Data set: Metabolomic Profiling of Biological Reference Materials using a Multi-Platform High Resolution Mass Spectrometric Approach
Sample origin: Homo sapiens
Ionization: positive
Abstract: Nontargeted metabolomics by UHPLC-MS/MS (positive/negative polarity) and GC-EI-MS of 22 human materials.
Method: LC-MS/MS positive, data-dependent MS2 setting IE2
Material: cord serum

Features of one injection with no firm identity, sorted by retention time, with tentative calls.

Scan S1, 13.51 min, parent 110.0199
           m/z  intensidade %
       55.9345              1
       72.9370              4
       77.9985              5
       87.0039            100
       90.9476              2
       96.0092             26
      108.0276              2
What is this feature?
Reads as magnesium adduct ion (MgC2H4N3O+). (p = 0.92)

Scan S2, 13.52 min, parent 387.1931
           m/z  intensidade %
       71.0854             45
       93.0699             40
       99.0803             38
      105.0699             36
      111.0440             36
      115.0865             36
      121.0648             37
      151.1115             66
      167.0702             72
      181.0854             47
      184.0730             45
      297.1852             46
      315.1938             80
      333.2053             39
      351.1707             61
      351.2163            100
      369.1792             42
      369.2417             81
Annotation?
Losses from the precursor: HCl to 351.2163. By mass alone: 151.1115 C10H15O+, 93.0699 C7H9+, 71.0854 C5H11+.

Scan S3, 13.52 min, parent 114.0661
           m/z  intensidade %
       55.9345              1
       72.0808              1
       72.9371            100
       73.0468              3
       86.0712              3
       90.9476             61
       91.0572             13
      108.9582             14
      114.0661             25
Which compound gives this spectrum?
Tentative composition C4H8N3O+. This spectrum alone may not be enough to confirm it. Much of the strong signal is not assigned to this ion.

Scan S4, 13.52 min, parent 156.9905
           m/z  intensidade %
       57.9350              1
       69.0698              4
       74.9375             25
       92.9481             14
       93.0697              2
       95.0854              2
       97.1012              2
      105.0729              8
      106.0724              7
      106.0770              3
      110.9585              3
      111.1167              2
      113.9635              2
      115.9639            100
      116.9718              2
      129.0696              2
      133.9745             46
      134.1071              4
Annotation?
Likely inorganic or metal-containing ion. (p = 0.80)

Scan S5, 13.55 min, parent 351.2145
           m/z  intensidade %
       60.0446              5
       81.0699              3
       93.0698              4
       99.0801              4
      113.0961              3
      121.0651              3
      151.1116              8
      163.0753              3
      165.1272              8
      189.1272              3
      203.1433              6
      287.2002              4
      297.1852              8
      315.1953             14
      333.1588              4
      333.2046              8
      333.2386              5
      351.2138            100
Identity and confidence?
Losses from the precursor: H2O to 333.2046. By mass alone: 165.1272 C11H17O+, 151.1116 C10H15O+, 60.0446 C2H6NO+.

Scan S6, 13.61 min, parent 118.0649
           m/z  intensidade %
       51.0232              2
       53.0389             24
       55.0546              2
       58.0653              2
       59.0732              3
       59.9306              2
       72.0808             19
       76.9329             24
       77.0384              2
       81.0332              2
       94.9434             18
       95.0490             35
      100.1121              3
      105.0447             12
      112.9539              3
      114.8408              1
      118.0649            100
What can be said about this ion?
The ion is C8H8N+.

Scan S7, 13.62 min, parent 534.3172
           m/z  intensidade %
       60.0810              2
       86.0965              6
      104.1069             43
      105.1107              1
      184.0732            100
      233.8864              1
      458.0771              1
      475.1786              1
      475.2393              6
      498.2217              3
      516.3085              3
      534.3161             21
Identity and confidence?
Likely the lipid PC 18:2 (C26H48NO8P, [M+H]+). (p = 0.88)

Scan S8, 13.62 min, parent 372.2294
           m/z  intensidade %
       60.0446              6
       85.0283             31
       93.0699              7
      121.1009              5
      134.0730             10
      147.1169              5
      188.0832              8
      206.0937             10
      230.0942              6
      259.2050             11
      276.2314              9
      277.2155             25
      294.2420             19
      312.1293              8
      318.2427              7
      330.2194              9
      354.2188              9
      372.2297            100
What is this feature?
Losses from the precursor: H2O to 354.2188, C2H2O to 330.2194. By mass alone: 93.0699 C7H9+, 85.0283 C4H5O2+, 60.0446 C2H6NO+. Tentative formulas, best first: C19H35NO4P+ 0.42.

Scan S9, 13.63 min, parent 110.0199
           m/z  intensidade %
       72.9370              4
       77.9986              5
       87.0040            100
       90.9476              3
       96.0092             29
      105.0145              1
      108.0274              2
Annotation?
Reads as magnesium adduct ion (MgC2H4N3O+). (p = 0.92)

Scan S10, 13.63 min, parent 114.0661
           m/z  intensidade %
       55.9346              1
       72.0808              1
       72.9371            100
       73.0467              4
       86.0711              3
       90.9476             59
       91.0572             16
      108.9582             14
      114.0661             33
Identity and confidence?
Tentative composition C4H8N3O+. This spectrum alone may not be enough to confirm it. Much of the strong signal is not assigned to this ion.

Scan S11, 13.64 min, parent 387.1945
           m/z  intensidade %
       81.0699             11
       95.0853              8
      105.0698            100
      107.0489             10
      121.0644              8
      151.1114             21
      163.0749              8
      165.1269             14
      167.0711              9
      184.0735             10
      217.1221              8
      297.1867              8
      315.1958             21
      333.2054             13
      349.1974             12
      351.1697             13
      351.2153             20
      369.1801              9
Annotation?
Tentative composition C26H27O3+. (p = 0.57)

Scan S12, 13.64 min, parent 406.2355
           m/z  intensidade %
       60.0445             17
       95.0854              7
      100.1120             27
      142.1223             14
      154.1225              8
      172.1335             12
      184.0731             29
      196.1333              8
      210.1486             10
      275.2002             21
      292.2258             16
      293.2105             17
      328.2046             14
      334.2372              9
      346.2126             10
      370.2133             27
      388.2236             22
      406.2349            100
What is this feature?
By mass alone: 142.1223 C8H16NO+, 100.1120 C6H14N+, 60.0445 C2H6NO+. Tentative formulas, best first: C19H37NO6P+ 0.35.

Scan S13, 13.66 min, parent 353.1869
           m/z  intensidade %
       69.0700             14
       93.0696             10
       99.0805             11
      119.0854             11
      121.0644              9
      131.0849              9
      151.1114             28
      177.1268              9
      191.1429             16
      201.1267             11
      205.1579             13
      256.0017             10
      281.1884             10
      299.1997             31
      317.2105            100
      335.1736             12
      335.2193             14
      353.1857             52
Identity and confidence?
Losses from the precursor: HCl to 317.2105. Tentative composition C20H30ClO3+. (p = 0.76)

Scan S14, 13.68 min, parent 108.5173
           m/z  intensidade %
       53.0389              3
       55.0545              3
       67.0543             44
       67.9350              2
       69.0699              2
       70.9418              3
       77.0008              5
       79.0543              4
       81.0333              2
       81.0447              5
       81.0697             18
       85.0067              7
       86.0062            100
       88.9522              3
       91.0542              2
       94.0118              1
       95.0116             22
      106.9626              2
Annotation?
Unassigned.

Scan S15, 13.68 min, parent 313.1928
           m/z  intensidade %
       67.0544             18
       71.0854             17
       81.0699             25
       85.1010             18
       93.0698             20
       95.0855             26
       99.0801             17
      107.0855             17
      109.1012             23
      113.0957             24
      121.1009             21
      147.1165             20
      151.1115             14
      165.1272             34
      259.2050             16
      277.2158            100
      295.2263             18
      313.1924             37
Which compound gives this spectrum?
Losses from the precursor: HCl to 277.2158. By mass alone: 165.1272 C11H17O+, 95.0855 C7H11+, 81.0699 C6H9+.
